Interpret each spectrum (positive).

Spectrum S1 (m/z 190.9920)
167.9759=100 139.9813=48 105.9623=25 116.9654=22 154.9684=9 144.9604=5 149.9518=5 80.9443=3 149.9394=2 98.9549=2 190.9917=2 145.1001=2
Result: Likely inorganic or metal-containing ion. Retention time: 2.1 min.

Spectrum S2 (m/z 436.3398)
149.0224=100 [C8H5O3+] 167.0330=22 [C8H7O4+] 71.0851=19 [C5H11+] 57.0698=10 [C4H9+] 107.9659=10 80.9474=8 90.9760=7 232.9265=3 282.9044=3 368.8580=2
Result: Tentative composition C26H46NO4+. This ion alone may not settle the call. Retention time: 2.2 min.

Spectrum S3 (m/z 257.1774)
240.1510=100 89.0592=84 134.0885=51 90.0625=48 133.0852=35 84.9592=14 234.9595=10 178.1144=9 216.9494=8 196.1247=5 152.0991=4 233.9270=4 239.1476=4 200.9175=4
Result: Tentative composition C10H26NO6+. What was isolated is the M+1 isotope of that ion. Retention time: 2.4 min.

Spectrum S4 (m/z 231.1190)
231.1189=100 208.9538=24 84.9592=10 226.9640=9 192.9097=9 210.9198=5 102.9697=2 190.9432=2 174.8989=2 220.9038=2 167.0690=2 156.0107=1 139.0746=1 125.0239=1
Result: The ion is C9H20NaO5+. This ion alone may not settle the call. Retention time: 2.5 min.

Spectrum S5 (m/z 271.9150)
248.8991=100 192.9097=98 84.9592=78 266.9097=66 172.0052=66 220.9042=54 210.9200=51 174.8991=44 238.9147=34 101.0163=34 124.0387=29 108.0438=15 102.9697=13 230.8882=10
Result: Likely inorganic or metal-containing ion. Retention time: 2.6 min.

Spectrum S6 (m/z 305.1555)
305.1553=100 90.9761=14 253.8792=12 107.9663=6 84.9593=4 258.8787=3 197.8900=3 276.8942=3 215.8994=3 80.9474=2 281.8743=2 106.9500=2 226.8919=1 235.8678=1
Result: The ion is C12H26NaO7+. This ion alone may not settle the call. Retention time: 2.6 min.

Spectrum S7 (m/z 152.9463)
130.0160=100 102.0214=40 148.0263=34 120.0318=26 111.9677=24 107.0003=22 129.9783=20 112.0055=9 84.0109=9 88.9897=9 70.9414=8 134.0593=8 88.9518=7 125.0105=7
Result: Formula: undetermined. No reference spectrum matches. Retention time: 2.6 min.

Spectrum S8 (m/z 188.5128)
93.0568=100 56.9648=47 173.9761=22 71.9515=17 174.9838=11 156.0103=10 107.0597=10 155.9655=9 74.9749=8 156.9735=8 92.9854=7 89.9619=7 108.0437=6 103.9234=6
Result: Formula: undetermined. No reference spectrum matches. Retention time: 2.9 min.

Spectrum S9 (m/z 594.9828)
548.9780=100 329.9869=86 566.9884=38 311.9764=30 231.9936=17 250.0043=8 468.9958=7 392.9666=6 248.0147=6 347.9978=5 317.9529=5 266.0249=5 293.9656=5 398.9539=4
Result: Losses from the precursor: CO to 566.9884, CH2O2 to 548.9780. Formula: undetermined. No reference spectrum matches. Retention time: 2.9 min.

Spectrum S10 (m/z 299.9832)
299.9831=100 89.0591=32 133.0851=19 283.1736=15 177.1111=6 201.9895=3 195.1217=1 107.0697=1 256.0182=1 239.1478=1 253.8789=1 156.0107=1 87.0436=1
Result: Low-mass fragments fit 89.0591 C4H9O2+. Possible markers: 89.0591 (polyethylene glycol unit). Formula: undetermined. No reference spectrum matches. Retention time: 2.9 min.

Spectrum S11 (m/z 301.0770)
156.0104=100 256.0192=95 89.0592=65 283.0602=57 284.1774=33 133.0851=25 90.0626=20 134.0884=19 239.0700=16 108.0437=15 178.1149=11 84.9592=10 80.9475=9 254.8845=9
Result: Losses from the precursor: C2H7N to 256.0192. Low-mass fragments fit 133.0851 C6H13O3+, 108.0437 C6H6NO+, 89.0592 C4H9O2+. Possible markers: 133.0851 (polyethylene glycol unit), 89.0592 (polyethylene glycol unit). Formula: undetermined. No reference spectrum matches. Retention time: 2.9 min.

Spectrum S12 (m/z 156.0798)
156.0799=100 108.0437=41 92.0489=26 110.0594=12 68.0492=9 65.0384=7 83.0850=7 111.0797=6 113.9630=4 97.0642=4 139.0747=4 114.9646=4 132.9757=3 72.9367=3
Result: Low-mass fragments fit 92.0489 C6H6N+, 68.0492 C4H6N+, 65.0384 C5H5+. Formula: undetermined. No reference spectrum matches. Retention time: 2.9 min.

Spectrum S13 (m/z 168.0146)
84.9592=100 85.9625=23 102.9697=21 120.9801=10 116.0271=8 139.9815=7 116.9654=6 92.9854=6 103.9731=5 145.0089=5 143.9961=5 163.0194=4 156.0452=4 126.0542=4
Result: Likely inorganic or metal-containing ion. Retention time: 3.0 min.

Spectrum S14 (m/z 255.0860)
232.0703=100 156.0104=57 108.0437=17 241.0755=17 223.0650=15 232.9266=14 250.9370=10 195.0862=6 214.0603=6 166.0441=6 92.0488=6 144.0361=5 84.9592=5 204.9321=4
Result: Low-mass fragments fit 108.0437 C6H6NO+, 92.0488 C6H6N+. Formula: undetermined. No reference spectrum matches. Retention time: 3.0 min.

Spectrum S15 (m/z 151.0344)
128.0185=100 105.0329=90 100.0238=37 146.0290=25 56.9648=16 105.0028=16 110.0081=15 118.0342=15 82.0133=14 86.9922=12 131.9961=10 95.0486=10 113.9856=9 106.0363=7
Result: Probably not a sample metabolite as such: magnesium adduct ion, MgC5H7N2O2+. This scan alone may not settle the call. Retention time: 3.1 min.

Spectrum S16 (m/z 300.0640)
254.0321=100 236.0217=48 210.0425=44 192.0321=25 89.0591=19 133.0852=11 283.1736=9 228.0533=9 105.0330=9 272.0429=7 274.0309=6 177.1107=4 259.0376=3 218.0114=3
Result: Low-mass fragments fit 89.0591 C4H9O2+. Possible markers: 89.0591 (polyethylene glycol unit). Formula: undetermined. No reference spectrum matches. Retention time: 3.1 min.

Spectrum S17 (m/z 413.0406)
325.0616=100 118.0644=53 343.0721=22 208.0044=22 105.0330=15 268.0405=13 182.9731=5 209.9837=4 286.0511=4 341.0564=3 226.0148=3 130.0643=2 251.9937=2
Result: Probably not a sample metabolite as such: iron adduct ion, FeC18H17N2O6+. Retention time: 3.1 min.

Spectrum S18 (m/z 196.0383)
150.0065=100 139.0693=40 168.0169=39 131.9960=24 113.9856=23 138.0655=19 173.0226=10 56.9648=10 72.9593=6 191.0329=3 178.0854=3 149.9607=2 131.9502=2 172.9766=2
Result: Probably not a sample metabolite as such: calcium adduct ion, CaC6H10N3O2+. Retention time: 3.1 min.

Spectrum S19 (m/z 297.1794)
137.0590=100 [C8H9O2+] 232.9253=33 250.9353=32 128.0699=17 [C6H10NO2+] 252.1214=12 [C13H18NO4+ (loss of C2H7N)] 84.9592=9 204.9309=5 194.9434=4 222.9389=4 89.0591=4 214.9155=4 110.0592=3 186.9217=3 251.9494=3
Result: Tentative composition C15H25N2O4+. This spectrum alone may not be enough to confirm it. Retention time: 3.2 min.

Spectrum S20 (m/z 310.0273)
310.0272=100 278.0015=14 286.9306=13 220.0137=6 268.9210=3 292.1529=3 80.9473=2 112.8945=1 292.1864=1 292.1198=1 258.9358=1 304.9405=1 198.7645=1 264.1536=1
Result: The ion is C10H13N3NaO3S2+. This ion alone may not settle the call. Retention time: 3.3 min.

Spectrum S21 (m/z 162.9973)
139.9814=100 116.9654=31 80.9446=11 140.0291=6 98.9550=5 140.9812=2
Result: Likely inorganic or metal-containing ion. Retention time: 3.4 min.

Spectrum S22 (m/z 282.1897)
89.0592=100 [C4H9O2+] 282.1898=43 [precursor] 133.0852=41 [C6H13O3+] 177.1111=30 [C8H17O4+] 217.9507=8 84.9592=7 87.0434=7 [C4H7O2+] 235.9595=6 80.9473=5 232.9266=5 101.0590=5 [C5H9O2+] 264.1581=4 236.9575=4 208.0933=4
Result: Likely 18-Crown-6, C1COCCOCCOCCOCCOCCO1 (C12H24O6, [M+NH4]+). Class: Organooxygen compounds. Retention time: 3.4 min.
Structure candidates for C12H24O6 [M+NH4]+, most likely first: 77% 18-Crown-6, C1COCCOCCOCCOCCOCCO1; 23% not listed

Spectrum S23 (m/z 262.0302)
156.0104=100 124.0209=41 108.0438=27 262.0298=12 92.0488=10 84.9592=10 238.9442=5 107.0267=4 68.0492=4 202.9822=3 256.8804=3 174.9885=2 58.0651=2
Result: Candidate ion formulas, none certain: C8H12N3O3S2+ 0.75. The first would be C8H11N3O3S2 as [M+H]+. Under C8H12N3O3S2+: fragments: 156.0104 C6H6NO2S+, 124.0209 C6H6NS+, 108.0438 C6H6NO+, 107.0267 C2H7N2OS+, 92.0488 C6H6N+. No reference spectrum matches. Retention time: 3.5 min.

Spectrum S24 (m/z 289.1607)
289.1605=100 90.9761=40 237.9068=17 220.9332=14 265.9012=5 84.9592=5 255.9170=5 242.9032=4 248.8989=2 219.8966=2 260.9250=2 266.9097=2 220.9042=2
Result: The ion is C12H26NaO6+. This ion alone may not settle the call. Retention time: 3.5 min.

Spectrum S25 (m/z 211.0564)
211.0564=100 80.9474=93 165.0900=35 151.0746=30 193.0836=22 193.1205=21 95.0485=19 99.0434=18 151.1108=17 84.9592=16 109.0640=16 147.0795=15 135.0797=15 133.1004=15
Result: Low-mass fragments fit 109.0640 C7H9O+, 99.0434 C5H7O2+, 95.0485 C6H7O+. Formula: undetermined. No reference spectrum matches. Retention time: 3.6 min.

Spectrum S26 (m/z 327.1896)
137.0590=100 [C8H9O2+] 89.0592=20 [C4H9O2+] 128.0699=19 [C6H10NO2+] 282.1326=14 [C14H20NO5+ (loss of C2H7N)] 133.0850=9 [C6H13O3+] 80.9474=6 146.0804=6 [C6H12NO3+] 158.0803=5 [C7H12NO3+] 264.1221=5 [C14H18NO4+ (loss of C2H9NO)] 82.9444=4 98.9836=4 304.8958=3
Result: Tentative composition C16H27N2O5+. Retention time: 3.6 min.

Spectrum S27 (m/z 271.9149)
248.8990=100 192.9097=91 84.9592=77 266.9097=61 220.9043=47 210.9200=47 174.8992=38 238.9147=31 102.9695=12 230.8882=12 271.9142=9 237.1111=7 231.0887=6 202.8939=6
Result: Likely inorganic or metal-containing ion. Retention time: 3.6 min.

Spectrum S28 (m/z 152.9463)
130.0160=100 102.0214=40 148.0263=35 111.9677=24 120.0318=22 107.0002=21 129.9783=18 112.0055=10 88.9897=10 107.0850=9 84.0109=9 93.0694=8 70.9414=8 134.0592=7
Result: Formula: undetermined. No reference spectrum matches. Retention time: 3.6 min.

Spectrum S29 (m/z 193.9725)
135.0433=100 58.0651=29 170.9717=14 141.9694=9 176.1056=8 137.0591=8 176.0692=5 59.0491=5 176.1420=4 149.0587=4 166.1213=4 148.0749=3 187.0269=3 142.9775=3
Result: Formula: undetermined. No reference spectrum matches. Retention time: 3.7 min.

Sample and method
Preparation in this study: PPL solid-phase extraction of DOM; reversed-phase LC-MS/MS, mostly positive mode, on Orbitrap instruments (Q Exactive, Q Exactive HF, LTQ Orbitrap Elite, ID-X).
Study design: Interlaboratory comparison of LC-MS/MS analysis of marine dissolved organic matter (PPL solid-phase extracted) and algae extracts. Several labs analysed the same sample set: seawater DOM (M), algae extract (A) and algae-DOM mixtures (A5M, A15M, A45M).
This injection: method: laboratory 30; run type: pooled QC
Title: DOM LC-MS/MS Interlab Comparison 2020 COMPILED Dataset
